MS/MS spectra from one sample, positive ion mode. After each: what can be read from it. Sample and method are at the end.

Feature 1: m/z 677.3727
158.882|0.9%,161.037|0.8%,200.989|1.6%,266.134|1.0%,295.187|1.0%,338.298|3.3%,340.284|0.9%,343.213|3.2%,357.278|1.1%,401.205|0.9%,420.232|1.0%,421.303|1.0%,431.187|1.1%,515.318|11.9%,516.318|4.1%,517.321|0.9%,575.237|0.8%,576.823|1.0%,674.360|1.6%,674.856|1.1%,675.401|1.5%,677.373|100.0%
Losses from the precursor: C6H10O5 to 515.318. Observed at 5.7 min.

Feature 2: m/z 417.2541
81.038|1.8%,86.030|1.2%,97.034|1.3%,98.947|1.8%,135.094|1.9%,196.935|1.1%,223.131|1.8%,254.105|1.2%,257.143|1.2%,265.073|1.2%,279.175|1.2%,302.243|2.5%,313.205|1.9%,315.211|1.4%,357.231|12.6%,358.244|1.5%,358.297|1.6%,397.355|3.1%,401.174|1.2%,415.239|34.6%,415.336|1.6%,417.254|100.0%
Formula candidates: C23H39NaO3P+ (score 0.16, explains 52%). Losses from the precursor: C2H4O2 to 357.231. Observed at 5.9 min.

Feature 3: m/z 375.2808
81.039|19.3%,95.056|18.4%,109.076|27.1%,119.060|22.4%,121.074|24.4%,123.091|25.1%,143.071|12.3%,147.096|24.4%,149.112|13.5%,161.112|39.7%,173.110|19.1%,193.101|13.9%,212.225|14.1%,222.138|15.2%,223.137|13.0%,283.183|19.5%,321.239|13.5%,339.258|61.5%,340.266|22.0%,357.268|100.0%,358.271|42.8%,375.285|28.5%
Losses from the precursor: H2O to 357.268, 2 H2O to 339.258. Fragments with one fitting formula: 143.071 C7H11O3+, 119.060 C7H7N2+, 109.076 C6H9N2+. Observed at 6.2 min.

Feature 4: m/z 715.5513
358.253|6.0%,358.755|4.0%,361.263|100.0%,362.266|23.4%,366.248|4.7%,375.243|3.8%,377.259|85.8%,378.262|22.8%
Formula candidates: C39H75N2O9+ (score 0.18, explains 84%). Observed at 6.6 min.

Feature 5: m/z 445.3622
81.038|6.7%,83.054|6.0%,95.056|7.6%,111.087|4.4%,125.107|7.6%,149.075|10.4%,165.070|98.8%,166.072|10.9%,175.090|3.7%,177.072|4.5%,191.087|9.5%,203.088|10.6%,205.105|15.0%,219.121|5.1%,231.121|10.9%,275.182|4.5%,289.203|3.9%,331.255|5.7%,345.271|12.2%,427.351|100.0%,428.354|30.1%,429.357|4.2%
Losses from the precursor: H2O to 427.351. Fragments with one fitting formula: 125.107 C7H13N2+. Observed at 7.3 min.

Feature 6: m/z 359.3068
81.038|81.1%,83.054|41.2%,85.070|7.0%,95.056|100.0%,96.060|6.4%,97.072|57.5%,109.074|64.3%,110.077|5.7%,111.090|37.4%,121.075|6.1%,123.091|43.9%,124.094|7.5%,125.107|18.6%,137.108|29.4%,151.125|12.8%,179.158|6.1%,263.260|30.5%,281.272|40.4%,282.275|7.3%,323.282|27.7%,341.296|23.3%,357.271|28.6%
Fragments with one fitting formula: 137.108 C8H13N2+, 125.107 C7H13N2+, 123.091 C7H11N2+, 121.075 C7H9N2+. Observed at 7.4 min.

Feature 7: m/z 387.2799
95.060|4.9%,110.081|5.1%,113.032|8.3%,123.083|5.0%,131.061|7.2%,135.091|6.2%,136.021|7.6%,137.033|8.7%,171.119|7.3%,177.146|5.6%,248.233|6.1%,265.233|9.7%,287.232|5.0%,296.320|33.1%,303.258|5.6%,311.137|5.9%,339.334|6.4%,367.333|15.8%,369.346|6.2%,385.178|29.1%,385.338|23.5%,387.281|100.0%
Fragments with one fitting formula: 135.091 C8H11N2+, 131.061 C8H7N2+, 95.060 C5H7N2+. Observed at 7.8 min.

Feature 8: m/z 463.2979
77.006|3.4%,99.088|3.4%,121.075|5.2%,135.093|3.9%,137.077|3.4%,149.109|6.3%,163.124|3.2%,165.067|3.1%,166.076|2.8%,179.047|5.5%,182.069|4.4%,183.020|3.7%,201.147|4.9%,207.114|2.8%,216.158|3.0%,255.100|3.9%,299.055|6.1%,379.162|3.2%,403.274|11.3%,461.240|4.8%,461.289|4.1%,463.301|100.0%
Losses from the precursor: C2H4O2 to 403.274. Observed at 7.9 min.

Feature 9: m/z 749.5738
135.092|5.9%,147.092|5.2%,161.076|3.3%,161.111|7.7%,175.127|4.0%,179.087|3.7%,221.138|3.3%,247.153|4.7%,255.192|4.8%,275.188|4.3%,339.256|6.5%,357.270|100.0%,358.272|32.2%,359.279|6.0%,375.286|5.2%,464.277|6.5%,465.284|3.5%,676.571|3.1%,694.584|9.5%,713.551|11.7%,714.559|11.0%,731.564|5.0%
Losses from the precursor: 2 H2O to 713.551. Fragments with one fitting formula: 135.092 C8H11N2+. Observed at 8.0 min.

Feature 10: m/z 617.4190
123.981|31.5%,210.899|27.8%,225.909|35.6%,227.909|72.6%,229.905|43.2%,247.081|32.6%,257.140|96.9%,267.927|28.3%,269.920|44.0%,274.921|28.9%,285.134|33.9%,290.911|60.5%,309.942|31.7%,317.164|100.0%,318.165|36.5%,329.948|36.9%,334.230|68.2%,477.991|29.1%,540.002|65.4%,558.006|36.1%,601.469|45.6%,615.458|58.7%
Unknown. Observed at 8.3 min.

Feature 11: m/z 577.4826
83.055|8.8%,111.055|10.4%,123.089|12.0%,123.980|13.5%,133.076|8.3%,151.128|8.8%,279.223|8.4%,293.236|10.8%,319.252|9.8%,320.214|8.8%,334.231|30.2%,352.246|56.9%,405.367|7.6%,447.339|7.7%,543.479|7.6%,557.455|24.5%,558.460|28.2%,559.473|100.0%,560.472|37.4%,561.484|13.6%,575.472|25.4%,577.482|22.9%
Fragments with one fitting formula: 133.076 C8H9N2+, 111.055 C5H7N2O+. Observed at 8.5 min.

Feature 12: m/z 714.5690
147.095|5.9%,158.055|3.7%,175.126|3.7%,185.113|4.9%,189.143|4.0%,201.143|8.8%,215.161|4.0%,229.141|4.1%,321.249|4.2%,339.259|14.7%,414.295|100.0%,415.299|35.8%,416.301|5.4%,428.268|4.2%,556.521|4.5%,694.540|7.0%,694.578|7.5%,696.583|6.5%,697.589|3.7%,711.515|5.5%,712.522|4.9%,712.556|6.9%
Best ion formula, uncertain: C44H76NO6+. This spectrum alone may not be enough to confirm it. Observed at 8.5 min.

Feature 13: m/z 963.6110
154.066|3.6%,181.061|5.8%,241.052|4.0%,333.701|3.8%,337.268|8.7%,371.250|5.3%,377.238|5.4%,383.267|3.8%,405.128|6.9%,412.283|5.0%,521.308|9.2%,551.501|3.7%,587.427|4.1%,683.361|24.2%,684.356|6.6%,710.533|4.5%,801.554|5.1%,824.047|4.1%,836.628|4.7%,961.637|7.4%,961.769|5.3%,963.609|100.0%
Losses from the precursor: C6H10O5 to 801.554. Observed at 8.7 min.

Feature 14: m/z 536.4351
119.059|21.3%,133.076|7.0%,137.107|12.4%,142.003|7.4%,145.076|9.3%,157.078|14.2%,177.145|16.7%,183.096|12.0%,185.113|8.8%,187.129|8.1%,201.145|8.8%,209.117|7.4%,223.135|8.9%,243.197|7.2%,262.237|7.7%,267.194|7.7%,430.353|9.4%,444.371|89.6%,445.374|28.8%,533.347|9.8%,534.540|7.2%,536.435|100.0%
Formula candidates: C32H58NO5+ (score 0.24, explains 44%). Fragments with one fitting formula: 145.076 C9H9N2+, 137.107 C8H13N2+, 133.076 C8H9N2+. Observed at 9.0 min.

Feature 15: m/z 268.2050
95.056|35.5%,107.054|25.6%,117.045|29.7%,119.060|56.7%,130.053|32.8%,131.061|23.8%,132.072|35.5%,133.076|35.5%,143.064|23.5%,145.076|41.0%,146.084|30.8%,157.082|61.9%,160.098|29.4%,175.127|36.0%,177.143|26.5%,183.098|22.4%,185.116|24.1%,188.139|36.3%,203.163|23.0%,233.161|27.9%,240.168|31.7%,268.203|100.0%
Not annotated. Observed at 9.0 min.

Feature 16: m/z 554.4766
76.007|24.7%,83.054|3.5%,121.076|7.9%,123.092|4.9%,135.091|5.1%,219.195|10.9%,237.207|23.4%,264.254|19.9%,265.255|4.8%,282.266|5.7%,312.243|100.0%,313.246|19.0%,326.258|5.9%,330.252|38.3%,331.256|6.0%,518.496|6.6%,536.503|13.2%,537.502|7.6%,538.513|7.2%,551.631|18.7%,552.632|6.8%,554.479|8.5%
Fragments with one fitting formula: 135.091 C8H11N2+, 121.076 C7H9N2+. Observed at 9.4 min.

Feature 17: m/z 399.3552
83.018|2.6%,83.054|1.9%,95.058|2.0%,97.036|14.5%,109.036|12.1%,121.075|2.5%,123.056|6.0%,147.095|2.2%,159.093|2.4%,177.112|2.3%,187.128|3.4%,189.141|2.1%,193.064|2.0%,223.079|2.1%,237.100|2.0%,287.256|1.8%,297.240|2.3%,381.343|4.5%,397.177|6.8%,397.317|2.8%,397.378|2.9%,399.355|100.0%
Losses from the precursor: H2O to 381.343. Fragments with one fitting formula: 123.056 C6H7N2O+. Observed at 9.4 min.

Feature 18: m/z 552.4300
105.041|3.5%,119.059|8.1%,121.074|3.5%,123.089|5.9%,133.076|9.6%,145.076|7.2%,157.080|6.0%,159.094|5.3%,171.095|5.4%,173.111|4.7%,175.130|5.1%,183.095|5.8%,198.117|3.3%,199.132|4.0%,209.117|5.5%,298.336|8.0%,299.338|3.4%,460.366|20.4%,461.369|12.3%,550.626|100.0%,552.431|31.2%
Fragments with one fitting formula: 145.076 C9H9N2+, 133.076 C8H9N2+. Observed at 9.6 min.

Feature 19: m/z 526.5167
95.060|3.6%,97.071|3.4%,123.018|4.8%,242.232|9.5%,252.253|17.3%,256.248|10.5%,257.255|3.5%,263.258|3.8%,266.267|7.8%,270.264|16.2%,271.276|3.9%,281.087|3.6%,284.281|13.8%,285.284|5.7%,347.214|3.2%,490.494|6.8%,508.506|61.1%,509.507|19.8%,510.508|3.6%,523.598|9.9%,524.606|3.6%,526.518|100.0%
Losses from the precursor: 2 H2O to 490.494. Fragments with one fitting formula: 123.018 C5H3N2O2+, 95.060 C5H7N2+. Observed at 9.6 min.

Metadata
Sample origin: Homo sapiens
MS platform: maXis
Sample metadata: treatment: storage in 100% ethanol; material: feces on swab
Project: 20200205 FecalKit LCMS Evaluation
